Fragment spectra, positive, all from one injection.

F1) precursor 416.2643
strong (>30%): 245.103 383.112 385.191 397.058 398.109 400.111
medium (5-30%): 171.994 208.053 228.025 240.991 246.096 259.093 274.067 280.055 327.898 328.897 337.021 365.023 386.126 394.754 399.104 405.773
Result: Best ion formula, uncertain: C21H38NO7+. Some main peaks are unassigned, so the spectrum may be mixed. Retention 3.1 min.

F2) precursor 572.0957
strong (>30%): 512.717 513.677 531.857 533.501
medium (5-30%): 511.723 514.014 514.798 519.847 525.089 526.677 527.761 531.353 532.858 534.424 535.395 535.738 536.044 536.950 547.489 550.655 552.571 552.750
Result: Reads as inorganic or metal-containing ion. Retention 19.0 min.

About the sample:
Species: Fungi
Mass spectrometer: amaZon X
Preparation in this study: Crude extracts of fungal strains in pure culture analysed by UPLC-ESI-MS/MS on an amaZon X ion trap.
Material: crude extract of pure fungal culture
Method: UPLC-ESI-MS/MS, amaZon X
Setting: root endosphere isolate
Data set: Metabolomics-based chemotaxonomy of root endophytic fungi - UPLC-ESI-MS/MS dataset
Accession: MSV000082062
